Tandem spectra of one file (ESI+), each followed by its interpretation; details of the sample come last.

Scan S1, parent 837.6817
• 837.677:100 C47H95N2NaO6P+ (precursor)
• 778.604:22 C44H86NNaO6P+
• 654.615:11
• 652.529:2
• 184.073:1
• 777.594:1
• 653.608:1
Annotation: Probably SM 42:1;O2, C47H95N2O6P, as [M+Na]+. Eluted at 682 s.

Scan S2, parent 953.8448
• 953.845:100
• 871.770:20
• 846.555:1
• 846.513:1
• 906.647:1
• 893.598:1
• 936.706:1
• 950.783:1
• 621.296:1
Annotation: Tentative composition C60H114NaO6+. Eluted at 687 s.

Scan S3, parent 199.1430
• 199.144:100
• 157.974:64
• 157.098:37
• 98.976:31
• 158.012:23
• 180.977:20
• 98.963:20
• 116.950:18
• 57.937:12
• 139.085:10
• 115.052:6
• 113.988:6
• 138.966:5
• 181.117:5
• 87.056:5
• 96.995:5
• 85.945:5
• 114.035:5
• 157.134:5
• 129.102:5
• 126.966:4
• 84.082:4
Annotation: Low-mass fragments fit 157.134 C8H17N2O+, 87.056 C3H7N2O+. Eluted at 725 s.

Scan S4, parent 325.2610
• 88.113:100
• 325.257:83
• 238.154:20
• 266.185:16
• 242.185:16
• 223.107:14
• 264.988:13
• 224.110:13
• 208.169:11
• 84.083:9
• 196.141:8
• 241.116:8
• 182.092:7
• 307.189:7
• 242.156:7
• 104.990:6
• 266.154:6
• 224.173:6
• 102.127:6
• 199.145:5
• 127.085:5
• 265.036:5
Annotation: Low-mass fragments fit 102.127 C6H16N+, 88.113 C5H14N+. Eluted at 726 s.

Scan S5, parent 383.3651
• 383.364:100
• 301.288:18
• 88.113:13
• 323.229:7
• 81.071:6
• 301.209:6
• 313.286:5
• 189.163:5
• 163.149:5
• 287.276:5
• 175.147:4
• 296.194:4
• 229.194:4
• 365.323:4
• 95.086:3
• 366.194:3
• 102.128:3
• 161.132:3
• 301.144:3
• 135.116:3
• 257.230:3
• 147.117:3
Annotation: Low-mass fragments fit 163.149 C12H19+, 147.117 C11H15+, 135.116 C10H15+, 102.128 C6H16N+, 95.086 C7H11+, 88.113 C5H14N+, 81.071 C6H9+. Eluted at 763 s.

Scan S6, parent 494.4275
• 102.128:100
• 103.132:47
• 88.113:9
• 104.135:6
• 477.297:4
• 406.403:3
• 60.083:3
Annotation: Low-mass fragments fit 102.128 C6H16N+, 88.113 C5H14N+. Eluted at 775 s.

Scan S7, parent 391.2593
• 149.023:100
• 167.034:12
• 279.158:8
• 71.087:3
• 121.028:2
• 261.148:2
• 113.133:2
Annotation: Tentative formulas, best first: C22H35N2O4+ (88% of fragment height). Eluted at 803 s.

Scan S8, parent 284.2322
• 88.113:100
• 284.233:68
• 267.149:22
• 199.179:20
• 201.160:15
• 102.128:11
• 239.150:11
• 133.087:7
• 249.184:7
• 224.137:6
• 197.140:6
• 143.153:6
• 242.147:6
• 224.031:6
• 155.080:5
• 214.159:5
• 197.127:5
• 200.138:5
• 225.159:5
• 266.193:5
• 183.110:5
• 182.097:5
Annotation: Low-mass fragments fit 143.153 C8H19N2+, 102.128 C6H16N+. Eluted at 811 s.

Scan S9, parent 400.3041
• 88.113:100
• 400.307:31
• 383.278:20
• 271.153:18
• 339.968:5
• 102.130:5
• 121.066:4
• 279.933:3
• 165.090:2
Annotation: Tentative composition C22H42NO5+. This spectrum alone may not be enough to confirm it. Eluted at 854 s.

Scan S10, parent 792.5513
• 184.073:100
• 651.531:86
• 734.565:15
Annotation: Composition C45H79NO8P+; not identified further. Eluted at 912 s.

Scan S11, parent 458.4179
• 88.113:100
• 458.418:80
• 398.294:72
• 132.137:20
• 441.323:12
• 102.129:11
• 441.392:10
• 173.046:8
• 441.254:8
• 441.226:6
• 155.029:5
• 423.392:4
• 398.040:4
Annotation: Precursor loses NH3 to 441.392. Low-mass fragments fit 132.137 C7H18NO+. Eluted at 977 s.

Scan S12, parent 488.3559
• 488.357:100 C26H50NO7+ (precursor)
• 471.331:34 C26H47O7+
• 359.201:13
• 88.113:5
• 277.214:3
• 233.186:3
• 165.091:2 C10H13O2+
• 102.128:2
• 121.062:2
• 133.084:2
• 177.115:1
• 209.116:1
• 321.236:1
Annotation: Tentative composition C26H50NO7+. This spectrum alone may not be enough to confirm it. Eluted at 986 s.
Structure candidates for C26H46O7 [M+NH4]+, most likely first: CC(C)(C)CC(C)(C)c1ccc(OCCOCCOCCOCCOCCOCCO)cc1 45%; not listed 55%

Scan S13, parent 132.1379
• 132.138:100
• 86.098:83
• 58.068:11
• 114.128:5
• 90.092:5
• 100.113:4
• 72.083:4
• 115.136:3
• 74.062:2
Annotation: Composition C7H18NO+; not identified further. This scan alone may not settle the call. Eluted at 1067 s.

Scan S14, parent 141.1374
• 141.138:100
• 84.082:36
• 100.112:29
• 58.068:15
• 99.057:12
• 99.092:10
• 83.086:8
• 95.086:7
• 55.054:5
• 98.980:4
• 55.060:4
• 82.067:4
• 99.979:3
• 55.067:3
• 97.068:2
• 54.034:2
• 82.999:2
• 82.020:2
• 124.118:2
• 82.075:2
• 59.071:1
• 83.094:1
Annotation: Composition C8H17N2+; not identified further. Eluted at 1075 s.

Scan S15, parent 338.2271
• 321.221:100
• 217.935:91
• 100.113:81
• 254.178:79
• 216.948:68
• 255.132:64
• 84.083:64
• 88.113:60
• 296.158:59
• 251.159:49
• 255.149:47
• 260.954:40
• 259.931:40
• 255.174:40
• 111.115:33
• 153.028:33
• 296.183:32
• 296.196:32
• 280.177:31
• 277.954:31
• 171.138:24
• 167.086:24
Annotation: Low-mass fragments fit 100.113 C6H14N+, 88.113 C5H14N+. Eluted at 1077 s.

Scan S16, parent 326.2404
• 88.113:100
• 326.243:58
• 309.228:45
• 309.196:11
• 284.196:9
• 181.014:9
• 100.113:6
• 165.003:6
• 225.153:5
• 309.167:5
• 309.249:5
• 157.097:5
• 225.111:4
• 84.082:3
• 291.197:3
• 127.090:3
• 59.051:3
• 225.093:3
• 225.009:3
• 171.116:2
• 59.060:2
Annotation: Low-mass fragments fit 100.113 C6H14N+, 88.113 C5H14N+. Eluted at 1144 s.

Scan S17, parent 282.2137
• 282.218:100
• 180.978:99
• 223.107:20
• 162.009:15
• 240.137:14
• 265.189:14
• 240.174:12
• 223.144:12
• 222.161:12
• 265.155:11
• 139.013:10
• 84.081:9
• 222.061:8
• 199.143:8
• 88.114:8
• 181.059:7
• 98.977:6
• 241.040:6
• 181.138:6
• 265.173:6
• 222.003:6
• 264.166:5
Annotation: Precursor loses NH3 to 265.189. Low-mass fragments fit 84.081 C5H10N+. Eluted at 1175 s.

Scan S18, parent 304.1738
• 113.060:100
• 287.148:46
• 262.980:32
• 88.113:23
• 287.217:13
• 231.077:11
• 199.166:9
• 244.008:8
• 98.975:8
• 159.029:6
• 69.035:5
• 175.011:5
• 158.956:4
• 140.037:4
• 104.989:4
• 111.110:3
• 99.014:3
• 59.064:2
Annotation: Precursor loses NH3 to 287.148. Low-mass fragments fit 113.060 C6H9O2+, 88.113 C5H14N+. Eluted at 1179 s.

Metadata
Species: Mus musculus
This injection: enos background: +/+; health: diabetic; genotype: db/db; material: kidney
Study: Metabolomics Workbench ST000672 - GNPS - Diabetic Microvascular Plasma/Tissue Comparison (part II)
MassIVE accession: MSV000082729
